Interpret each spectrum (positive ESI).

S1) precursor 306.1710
58.065 3 C3H8N+
60.045 2 C2H6NO+
74.060 2 C3H8NO+
83.049 2 C5H7O+
85.029 2 C4H5O2+
102.055 2 C4H8NO2+
126.055 3 C6H8NO2+ loss of C11H16O2
127.039 3 C6H7O3+ loss of C11H17NO
130.086 2 C6H12NO2+ loss of C11H12O2
142.938 2
160.097 2 C7H14NO3+ loss of C10H10O
164.920 3
166.916 2
174.039 2
204.048 2
262.181 2 C16H24NO2+ loss of CO2
288.105 2
306.170 100 C17H24NO4+ precursor
Call: Tentative composition C17H24NO4+. (p = 0.60). Elutes at 61 s.
Possible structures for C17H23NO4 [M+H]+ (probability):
OCCN(CCO)CC(O)COc1cccc2ccccc12, p=0.15
none of these, p=0.85

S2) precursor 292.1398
58.065 34 C3H8N+
70.065 10 C4H8N+
73.065 15 C4H9O+
74.060 22 C3H8NO+
85.029 13 C4H5O2+
87.044 24 C4H7O2+
88.076 16 C4H10NO+
98.060 11 C5H8NO+ loss of C7H14O6
121.028 14 C7H5O2+ loss of C5H17NO5
126.055 20 C6H8NO2+ loss of C6H14O5
130.086 52 C6H12NO2+ loss of C6H10O5
131.016 23
149.027 26
167.034 14
260.113 42 C11H18NO6+ loss of CH4O
274.092 12
274.125 15
292.140 100 C12H22NO7+ precursor
Call: Tentative composition C12H22NO7+. (p = 0.84). Elutes at 67 s.
Possible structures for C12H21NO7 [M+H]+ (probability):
COC1OC(CO)C(O)C(O)C1OC(=O)C1CCCN1, p=0.08
C=CC(=O)NCCCOC1OC(CO)C(O)C(O)C1O, p=0.04
none of these, p=0.88

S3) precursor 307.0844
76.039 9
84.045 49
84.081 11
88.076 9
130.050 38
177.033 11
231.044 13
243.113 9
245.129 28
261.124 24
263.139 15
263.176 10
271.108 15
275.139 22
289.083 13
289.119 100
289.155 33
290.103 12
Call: Neutral losses: HCl to 271.108. Fragments with one fitting formula: 88.076 C4H10NO+, 84.081 C5H10N+, 84.045 C4H6NO+, 76.039 C2H6NO2+. Possible markers: 84.045 (glutamate or glutamine fragment). Elutes at 70 s.

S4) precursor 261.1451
84.045 35 C4H6NO+ loss of C7H15NO4
86.096 100 C5H12N+ loss of C6H9NO5
130.050 17 C5H8NO3+ loss of C6H13NO2
132.102 75 C6H14NO2+ loss of C5H7NO3
198.112 18 C10H16NO3+ loss of CH5NO2
244.118 15 C11H18NO5+ loss of NH3
261.143 22 C11H21N2O5+ precursor
Call: Tentatively 2-[[(4S)-4-amino-4-carboxybutanoyl]amino]hexanoic acid, CCCCC(NC(=O)CCC(N)C(=O)O)C(=O)O or a related isomer (C11H20N2O5, [M+H]+). Class: Carboxylic acids and derivatives. (p = 0.51). Elutes at 71 s.
Possible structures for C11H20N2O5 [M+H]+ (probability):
gamma-Glutamylleucine, CC(C)CC(NC(=O)CCC(N)C(=O)O)C(=O)O, p=0.30
gamma-Glu-Ile, CCC(C)C(NC(=O)CCC(N)C(=O)O)C(=O)O, p=0.15
2-[[(4S)-4-amino-4-carboxybutanoyl]amino]hexanoic acid, CCCCC(NC(=O)CCC(N)C(=O)O)C(=O)O, p=0.08
none of these, p=0.47

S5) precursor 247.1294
72.081 100 C4H10N+ valine immonium
84.045 42 C4H6NO+ loss of C6H13NO4
118.086 97 C5H12NO2+ loss of C5H7NO3
130.050 20 C5H8NO3+ loss of C5H11NO2
156.102 5 C8H14NO2+ loss of C2H5NO3
184.097 28 C9H14NO3+ loss of CH5NO2
229.098 6
229.135 6
230.102 19 C10H16NO5+ loss of NH3
247.128 13 C10H19N2O5+ precursor
Call: [M+H]+ of C10H18N2O5, probably gamma-glutamylvaline, CC(C)C(NC(=O)CCC(N)C(=O)O)C(=O)O. Class: Carboxylic acids and derivatives. (p = 0.71). Elutes at 72 s.
Possible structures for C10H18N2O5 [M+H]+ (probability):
gamma-glutamylvaline, CC(C)C(NC(=O)CCC(N)C(=O)O)C(=O)O, p=0.71
2-amino-5-[[(1S)-1-carboxybutyl]amino]-5-oxopentanoic acid, CCCC(NC(=O)CCC(N)C(=O)O)C(=O)O, p=0.04
none of these, p=0.25

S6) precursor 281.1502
72.081 6 C4H10N+
120.081 4 C8H10N+ loss of C6H11NO4
124.076 2 C7H10NO+ loss of C7H11NO3
136.062 7
136.076 7 C8H10NO+ loss of C6H11NO3
147.092 2 C9H11N2+ loss of C5H10O4
162.041 5
219.115 2
221.094 2
235.111 3
235.145 3 C13H19N2O2+ loss of CH2O2
237.124 2 C12H17N2O3+ loss of C2H4O
245.092 2
245.129 9 C14H17N2O2+ loss of 2 H2O
263.103 10
263.140 19 C14H19N2O3+ loss of H2O
264.123 4 C14H18NO4+ loss of NH3
281.151 100 C14H21N2O4+ precursor
Call: Tentative composition C14H21N2O4+. (p = 0.57). Elutes at 73 s.

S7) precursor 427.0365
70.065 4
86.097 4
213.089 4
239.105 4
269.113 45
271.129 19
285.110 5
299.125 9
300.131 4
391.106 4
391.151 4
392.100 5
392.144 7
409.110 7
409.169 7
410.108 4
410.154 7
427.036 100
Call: Fragments with one fitting formula: 86.097 C5H12N+, 70.065 C4H8N+. Elutes at 74 s.

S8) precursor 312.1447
74.024 11 C2H4NO2+
95.086 8 C7H11+
103.039 8 C4H7O3+
161.096 10 C11H13O+ loss of C4H9NO5
220.097 9 C12H14NO3+ loss of C3H8O3
220.133 8 C13H18NO2+ loss of C2H4O4
232.097 8 C13H14NO3+ loss of C2H8O3
248.091 12 C13H14NO4+ loss of C2H8O2
248.128 14 C14H18NO3+ loss of CH2O2 + H2O
266.103 16 C13H16NO5+ loss of C2H6O
266.139 36 C14H20NO4+ loss of CH2O2
276.087 15
276.124 10 C15H18NO4+ loss of 2 H2O
277.109 8
294.098 37
294.134 26 C15H20NO5+ loss of H2O
295.128 21
312.145 100 C15H22NO6+ precursor
Call: Likely formula C15H21NO6 ([M+H]+, ion C15H22NO6+). (p = 0.91). Elutes at 78 s.

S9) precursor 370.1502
99.044 16 C5H7O2+
201.091 16 C13H13O2+ loss of C4H11NO6
271.096 25 C16H15O4+ loss of CH9NO4
289.107 43 C16H17O5+ loss of CH7NO3
306.099 22 C15H16NO6+ loss of C2H8O2
307.119 36
317.103 43 C17H17O6+ loss of 2 H2O + NH3
317.139 20
324.109 17 C15H18NO7+ loss of C2H6O
334.130 25 C17H20NO6+ loss of 2 H2O
335.076 30
335.114 96 C17H19O7+ loss of H2O + NH3
335.151 26
352.103 43
352.141 45 C17H22NO7+ loss of H2O
353.087 31
353.126 100
370.151 63 C17H24NO8+ precursor
Call: Composition C17H24NO8+; not identified further. (p = 1.00). Elutes at 82 s.

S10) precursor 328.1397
99.044 24 C5H7O2+
103.039 42 C4H7O3+
201.091 29 C13H13O2+ loss of C2H9NO5
203.106 23 C13H15O2+ loss of C2H7NO5
219.102 24 C13H15O3+ loss of C2H7NO4
247.097 53 C14H15O4+ loss of CH7NO3
264.124 27 C14H18NO4+ loss of CH2O2 + H2O
265.105 33
275.092 41 C15H15O5+ loss of 2 H2O + NH3
282.098 22 C13H16NO6+ loss of C2H6O
292.120 29
293.066 26
293.103 88 C15H17O6+ loss of H2O + NH3
293.139 28
310.093 38
310.130 68 C15H20NO6+ loss of H2O
311.077 24
311.116 100
Call: Composition C15H22NO7+; not identified further. (p = 1.00). Elutes at 85 s.

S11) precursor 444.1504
271.098 21 C16H15O4+ loss of C3H11NO7
273.113 21 C16H17O4+ loss of C3H9NO7
299.093 25 C17H15O5+ loss of C2H11NO6
317.103 26 C17H17O6+ loss of C2H9NO5
327.125 22
335.114 18 C17H19O7+ loss of C2H7NO4
345.098 44 C18H17O7+ loss of CH9NO4
345.135 27
363.109 65 C18H19O8+ loss of CH7NO3
363.146 24
373.092 20 C19H17O8+ loss of H9NO3
373.131 22
381.119 41 C18H21O9+ loss of CH5NO2
391.100 66
391.147 28 C16H25NO10+•
409.109 100
409.154 32
427.122 46
Call: Composition C19H26NO11+; not identified further. (p = 0.99). Elutes at 87 s.

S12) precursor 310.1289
87.044 9 C4H7O2+
97.029 9 C5H5O2+
111.044 9 C6H7O2+ loss of C9H13NO4
127.039 11 C6H7O3+ loss of C9H13NO3
218.081 9 C12H12NO3+ loss of C3H8O3
232.098 9
246.076 9 C13H12NO4+ loss of C2H8O2
246.112 14 C14H16NO3+ loss of CH2O2 + H2O
248.092 9 C13H14NO4+ loss of C2H6O2
264.087 13 C13H14NO5+ loss of C2H6O
264.121 20
274.072 11
274.108 11 C15H16NO4+ loss of 2 H2O
292.082 27
292.118 49 C15H18NO5+ loss of H2O
293.112 26
293.149 17
310.129 100 C15H20NO6+ precursor
Call: Likely formula C15H19NO6 ([M+H]+, ion C15H20NO6+). (p = 0.82). Elutes at 90 s.

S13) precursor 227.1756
96.081 13 C6H10N+ loss of C6H13NO2
100.112 25 C6H14N+ loss of C6H9NO2
109.065 5 C7H9O+ loss of C5H14N2O
111.044 5 C6H7O2+ loss of C6H16N2
114.092 11 C6H12NO+ loss of C6H11NO
121.065 4 C8H9O+ loss of C4H14N2O
123.080 7
124.076 9 C7H10NO+ loss of C5H13NO
135.080 5 C9H11O+ loss of C3H12N2O
139.075 4 C8H11O2+ loss of C4H12N2
163.075 8
167.070 19
169.086 4
181.086 12
191.070 4
209.080 14
209.165 22 C12H21N2O+ loss of H2O
227.175 100 C12H23N2O2+ precursor
Call: Tentative composition C12H23N2O2+. (p = 0.87). Elutes at 91 s.

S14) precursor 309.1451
59.049 5 C3H7O+
114.091 5 C6H12NO+ loss of C9H9NO4
123.081 5
124.076 8 C7H10NO+ loss of C8H11NO4
175.075 6 C11H11O2+ loss of C4H10N2O3
189.091 5 C12H13O2+ loss of C3H8N2O3
217.084 6
246.112 9 C14H16NO3+ loss of CH5NO2
263.096 6
263.139 10 C14H19N2O3+ loss of CH2O2
264.124 5 C14H18NO4+ loss of CH3NO
273.083 5
273.119 5
291.097 33
291.133 40 C15H19N2O4+ loss of H2O
292.082 11
292.118 16 C15H18NO5+ loss of NH3
309.145 100 C15H21N2O5+ precursor
Call: Composition C15H21N2O5+; not identified further. A better scan would help confirm this. (p = 0.97). Elutes at 131 s.

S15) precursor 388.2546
87.044 4
89.060 100 C4H9O2+
133.086 62 C6H13O3+
177.112 20 C8H17O4+
261.112 5
289.107 9
307.081 7
307.117 12
317.102 6
325.091 7
325.128 8
335.076 5
335.112 15
353.085 12
353.123 22
371.095 5
371.133 9
371.227 32 C16H35O9+ loss of NH3
Call: Tentatively Octaethylene glycol, OCCOCCOCCOCCOCCOCCOCCOCCO (C16H34O9, [M+NH4]+). Class: Organooxygen compounds. (p = 0.61). Elutes at 154 s.
Possible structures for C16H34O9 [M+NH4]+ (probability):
Octaethylene glycol, OCCOCCOCCOCCOCCOCCOCCOCCO, p=0.61
none of these, p=0.39

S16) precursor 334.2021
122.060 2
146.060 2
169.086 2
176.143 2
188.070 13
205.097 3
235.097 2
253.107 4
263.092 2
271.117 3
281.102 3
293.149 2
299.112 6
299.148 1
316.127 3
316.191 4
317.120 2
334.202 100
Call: Tentative composition C19H28NO4+. Elutes at 162 s.

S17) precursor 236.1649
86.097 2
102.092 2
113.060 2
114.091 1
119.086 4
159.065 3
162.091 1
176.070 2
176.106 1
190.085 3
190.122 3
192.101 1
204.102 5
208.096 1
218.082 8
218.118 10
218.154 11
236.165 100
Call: Composition C14H22NO2+; not identified further. Elutes at 166 s.

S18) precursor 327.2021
89.060 100 C4H9O2+
98.985 6
133.086 54 C6H13O3+ loss of C8H18O5
161.096 4 C11H13O+ loss of C3H18O7
177.112 12 C8H17O4+ loss of C6H14O4
182.050 4
189.091 4
217.086 5
245.080 5
245.116 4
263.089 7
273.113 4
291.126 6
292.120 8
309.101 7
309.145 9
310.130 15
327.202 17 C14H31O8+ precursor
Call: Tentatively heptaethylene glycol, OCCOCCOCCOCCOCCOCCOCCO or a related isomer (C14H30O8, [M+H]+). (p = 0.69). Elutes at 172 s.
Possible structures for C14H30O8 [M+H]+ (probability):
heptaethylene glycol, OCCOCCOCCOCCOCCOCCOCCO, p=0.11
none of these, p=0.89

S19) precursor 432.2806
87.044 6 C4H7O2+
89.060 100 C4H9O2+
133.086 64 C6H13O3+
177.112 21 C8H17O4+
305.102 4
323.113 4
333.097 6
333.133 6
351.107 11
351.144 5
361.129 6
369.117 8
379.101 9
379.139 10
397.111 12
397.150 8
415.117 5
415.253 25 C18H39O10+ loss of NH3
Call: Likely Nonaethylene glycol, OCCOCCOCCOCCOCCOCCOCCOCCOCCO or a close isomer (C18H38O10, [M+NH4]+). Class: Organooxygen compounds. (p = 0.85). Elutes at 172 s.
Possible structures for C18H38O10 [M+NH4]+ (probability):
Nonaethylene glycol, OCCOCCOCCOCCOCCOCCOCCOCCOCCO, p=0.47
none of these, p=0.53

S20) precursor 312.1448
74.024 12 C2H4NO2+
88.040 7 C3H6NO2+
95.086 10 C7H11+
161.096 12 C11H13O+ loss of C4H9NO5
193.122 11 C12H17O2+ loss of C3H5NO4
202.122 7 C13H16NO+ loss of C2H6O5
203.107 7 C13H15O2+ loss of C2H7NO4
220.133 11 C13H18NO2+ loss of C2H4O4
248.092 7 C13H14NO4+ loss of C2H8O2
248.128 15 C14H18NO3+ loss of CH2O2 + H2O
266.103 7 C13H16NO5+ loss of C2H6O
266.139 50 C14H20NO4+ loss of CH2O2
276.123 8 C15H18NO4+ loss of 2 H2O
277.107 12 C15H17O5+ loss of H2O + NH3
294.097 19
294.133 23 C15H20NO5+ loss of H2O
295.120 13
312.144 100 C15H22NO6+ precursor
Call: Tentatively Domoic acid, CC(=CC=CC(C)C(=O)O)C1CNC(C(=O)O)C1CC(=O)O (C15H21NO6, [M+H]+). Class: Carboxylic acids and derivatives. (p = 0.55). Elutes at 173 s.
Possible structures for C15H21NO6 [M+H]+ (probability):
Domoic acid, CC(=CC=CC(C)C(=O)O)C1CNC(C(=O)O)C1CC(=O)O, p=0.55
none of these, p=0.45

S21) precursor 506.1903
97.101 10 C7H13+
107.086 3
125.096 21 C8H13O+
171.101 10 C9H15O3+
189.112 35 C9H17O4+
227.128 87 C12H19O4+
245.138 100 C12H21O5+
453.138 3
471.152 10 C18H31O12S+ loss of H2O + NH3
Call: A weak lead: SQMG 9:1;O2, C18H32O13S, [M+NH4]+. (p = 0.57). Elutes at 173 s.

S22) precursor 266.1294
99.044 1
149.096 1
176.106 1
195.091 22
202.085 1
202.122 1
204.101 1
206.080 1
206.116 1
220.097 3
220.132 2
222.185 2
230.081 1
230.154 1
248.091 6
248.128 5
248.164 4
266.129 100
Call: Ranked ion formulas (unconfirmed): C16H16N3O+ (score 0.19, explains 29%). Elutes at 193 s.

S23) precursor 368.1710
215.107 18 C14H15O2+ loss of C4H11NO5
217.122 15 C14H17O2+ loss of C4H9NO5
243.102 23 C15H15O3+ loss of C3H11NO4
261.113 29 C15H17O4+ loss of C3H9NO3
271.098 22 C16H15O4+ loss of C2H11NO3
271.134 23 C17H19O3+ loss of CH7NO4
289.108 48 C16H17O5+ loss of C2H9NO2
289.144 36 C17H21O4+ loss of CH5NO3
299.129 19
307.119 52 C16H19O6+ loss of C2H7NO
307.155 19 C17H23O5+ loss of CH3NO2
317.103 41
317.140 47
335.114 100
335.151 80
352.139 24 C17H22NO7+ loss of CH4
353.124 97
353.161 54
Call: Tentative composition C18H26NO7+. (p = 0.81). Elutes at 211 s.

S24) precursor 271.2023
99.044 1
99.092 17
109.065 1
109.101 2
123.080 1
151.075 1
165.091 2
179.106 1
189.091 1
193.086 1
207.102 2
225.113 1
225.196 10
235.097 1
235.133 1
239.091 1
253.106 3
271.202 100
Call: Ranked ion formulas (unconfirmed): C14H27N2O3+ (score 0.76, explains 54%). The first would be C14H26N2O3 as [M+H]+. Under C14H27N2O3+: assigned ions: 225.196 C13H25N2O+, 179.106 C11H15O2+, 109.101 C8H13+, 109.065 C7H9O+, 99.092 C5H11N2+, 99.044 C5H7O2+. Neutral losses: CH2O2 to 225.196. Elutes at 213 s.

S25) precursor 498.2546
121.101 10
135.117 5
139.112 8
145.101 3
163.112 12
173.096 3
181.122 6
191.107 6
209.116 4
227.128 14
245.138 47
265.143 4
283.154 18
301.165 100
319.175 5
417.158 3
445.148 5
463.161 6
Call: Ranked ion formulas (unconfirmed): C25H40NO7S+ (score 0.10, explains 81%). Elutes at 217 s.

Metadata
Source given for the study: environmental samples
Mass spectrometer: Q Exactive
Method: positive mode, MS2 DDA, Q Exactive
Extract: solid phase extraction (PPL)
Material: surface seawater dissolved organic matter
Setting: pier surface seawater
Dataset: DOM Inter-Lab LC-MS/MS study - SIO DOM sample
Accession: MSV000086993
